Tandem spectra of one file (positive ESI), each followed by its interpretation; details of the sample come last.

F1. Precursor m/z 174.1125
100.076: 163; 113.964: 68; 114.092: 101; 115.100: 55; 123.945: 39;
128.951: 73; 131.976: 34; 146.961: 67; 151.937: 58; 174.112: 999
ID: Likely formula C8H15NO3 ([M+H]+, ion C8H16NO3+). Observed at 25 s.

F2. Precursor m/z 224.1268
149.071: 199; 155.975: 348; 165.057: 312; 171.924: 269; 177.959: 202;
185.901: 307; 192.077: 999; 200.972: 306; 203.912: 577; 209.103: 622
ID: Ion formula probably C12H18NO3+. This scan alone may not settle the call. Observed at 26 s.

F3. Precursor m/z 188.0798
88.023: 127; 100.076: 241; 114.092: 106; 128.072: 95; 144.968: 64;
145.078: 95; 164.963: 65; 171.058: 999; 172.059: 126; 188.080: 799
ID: Ion formula probably C10H10N3O+. This scan alone may not settle the call. Observed at 26 s.

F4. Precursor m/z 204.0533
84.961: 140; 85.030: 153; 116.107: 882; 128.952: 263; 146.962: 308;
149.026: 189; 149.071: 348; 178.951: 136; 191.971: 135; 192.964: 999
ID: Ion formula probably C8H11KN3O+. This ion alone may not settle the call. Some main peaks are unassigned, so the spectrum may be mixed. Observed at 27 s.

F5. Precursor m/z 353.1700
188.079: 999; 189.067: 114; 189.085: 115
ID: Likely formula C8H11N3O ([2M+Na]+, ion C16H22N6NaO2+). This ion alone may not settle the call. Observed at 28 s.
Fragment ions: m/z 188.079 C8H11N3NaO+

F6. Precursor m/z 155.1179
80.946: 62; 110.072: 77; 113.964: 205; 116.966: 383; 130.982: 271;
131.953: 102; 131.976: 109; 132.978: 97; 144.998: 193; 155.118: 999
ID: Likely formula C8H14N2O ([M+H]+, ion C8H15N2O+). Some main peaks are unassigned, so the spectrum may be mixed. Observed at 28 s.

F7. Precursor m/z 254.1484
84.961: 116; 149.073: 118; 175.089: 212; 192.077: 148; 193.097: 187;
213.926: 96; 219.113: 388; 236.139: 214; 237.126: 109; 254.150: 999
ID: Mass differences fit H2O to 236.139, H2O + NH3 to 219.113. Formula: undetermined. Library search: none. Observed at 28 s.

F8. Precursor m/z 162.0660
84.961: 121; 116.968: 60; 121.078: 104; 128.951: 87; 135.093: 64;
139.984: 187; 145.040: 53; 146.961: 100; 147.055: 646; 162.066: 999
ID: The ion is C8H8N3O+. This scan alone may not settle the call. Observed at 30 s.

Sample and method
Organism: Homo sapiens
Acquired on: Q Exactive
Preparation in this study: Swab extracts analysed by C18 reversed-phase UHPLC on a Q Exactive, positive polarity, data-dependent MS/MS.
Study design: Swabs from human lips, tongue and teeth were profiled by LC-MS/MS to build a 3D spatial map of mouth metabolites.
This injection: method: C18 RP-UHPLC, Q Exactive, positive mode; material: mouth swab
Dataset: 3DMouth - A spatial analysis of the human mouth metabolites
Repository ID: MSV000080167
